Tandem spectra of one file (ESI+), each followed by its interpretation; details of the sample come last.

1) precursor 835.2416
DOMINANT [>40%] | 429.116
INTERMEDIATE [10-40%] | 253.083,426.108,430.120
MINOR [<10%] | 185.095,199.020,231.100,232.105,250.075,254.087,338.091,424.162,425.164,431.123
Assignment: Best ion formula, uncertain: C40H44NaO18+. Likely class: Organooxygen compounds. RT 191 s.

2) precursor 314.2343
DOMINANT [>40%] | 149.059 [C9H9O2+]
INTERMEDIATE [10-40%] | 312.218,314.233 [precursor]
MINOR [<10%] | 85.022,105.031,128.059,150.063,151.107,158.959,164.076,171.136,185.095,193.075,199.146,221.166,222.080,235.133,253.154,255.168,257.028,259.164,290.014,298.142
Assignment: Composition C17H32NO4+; not identified further. Likely class: Fatty Acyls. This scan alone may not settle the call. RT 193 s.

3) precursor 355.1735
DOMINANT [>40%] | 199.021 [C6H8NaO6+],355.174 [precursor]
INTERMEDIATE [10-40%] | 217.029 [C6H10NaO7+]
MINOR [<10%] | 81.065,83.079,120.977,147.115,155.033,157.014,159.121,162.998,163.074,179.139,181.011,184.061,193.008,195.138,200.023,207.005,213.171,218.032,221.156,280.207,281.000,296.158,325.096,337.239,353.098
Assignment: Best ion formula, uncertain: C16H28NaO7+. RT 199 s.
Ranked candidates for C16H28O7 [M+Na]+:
  CC1CCC(C(C)C)C(OC2OC(C(=O)O)C(O)C(O)C2O)C1 0.22
  not listed 0.78

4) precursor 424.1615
DOMINANT [>40%] | 185.095 [C13H13O+],231.101 [C14H15O3+]
INTERMEDIATE [10-40%] | 232.103,250.075,259.081 [C11H15O7+]
MINOR [<10%] | 159.028,186.098,248.127 [C14H18NO3+],287.062,323.080,338.088
Assignment: Tentatively Naproxen Glucuronide, COc1ccc2cc(C(C)C(=O)OC3OC(C(=O)O)C(O)C(O)C3O)ccc2c1 or a related isomer (C20H22O9, [M+NH4]+). RT 192 s.
Ranked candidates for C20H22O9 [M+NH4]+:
  Naproxen Glucuronide, COc1ccc2cc(C(C)C(=O)OC3OC(C(=O)O)C(O)C(O)C3O)ccc2c1 0.64
  not listed 0.36

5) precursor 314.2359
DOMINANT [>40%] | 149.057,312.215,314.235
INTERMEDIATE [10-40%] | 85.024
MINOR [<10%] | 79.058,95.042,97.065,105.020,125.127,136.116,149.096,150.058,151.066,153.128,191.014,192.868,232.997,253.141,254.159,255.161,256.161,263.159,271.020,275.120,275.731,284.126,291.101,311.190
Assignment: Composition C17H32NO4+; not identified further. This scan alone may not settle the call. Much of the strong signal is not assigned to this ion. RT 197 s.

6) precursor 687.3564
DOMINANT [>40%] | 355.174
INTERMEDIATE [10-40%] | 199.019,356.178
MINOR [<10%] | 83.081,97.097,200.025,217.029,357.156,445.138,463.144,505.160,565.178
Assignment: Best ion formula, uncertain: C32H56NaO14+. Likely class: Organooxygen compounds. RT 199 s.

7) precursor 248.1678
DOMINANT [>40%] | 153.125,231.139 [C12H23O2S+ loss of NH3]
INTERMEDIATE [10-40%] | 171.132,232.150,248.168 [precursor]
MINOR [<10%] | 97.058,107.079,109.098,111.076,111.108,116.980,122.069,129.090,135.112,136.113,154.114,154.129,173.006,215.881,227.078,230.148,232.097,243.089
Assignment: Best ion formula, uncertain: C12H26NO2S+. Another ion of the same compound would help confirm this. RT 196 s.

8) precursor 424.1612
DOMINANT [>40%] | 185.095 [C13H13O+],231.100 [C14H15O3+]
INTERMEDIATE [10-40%] | 186.101,232.107
MINOR [<10%] | 113.020,141.012,143.017,159.025,169.060,170.078,194.067,228.930,231.161,232.049,233.120,248.134,250.077,259.078 [C11H15O7+],351.224,357.066,361.056,361.252,380.158,389.129,399.097,424.160 [precursor]
Assignment: Tentatively Naproxen Glucuronide, COc1ccc2cc(C(C)C(=O)OC3OC(C(=O)O)C(O)C(O)C3O)ccc2c1 or a related isomer (C20H22O9, [M+NH4]+). RT 193 s.
Ranked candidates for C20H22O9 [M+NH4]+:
  Naproxen Glucuronide, COc1ccc2cc(C(C)C(=O)OC3OC(C(=O)O)C(O)C(O)C3O)ccc2c1 0.64
  not listed 0.36

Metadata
Sample origin: Homo sapiens
Acquired on: maXis
Sample metadata: material: urine; clinical group: healthy
Data set: DrugMetabolism
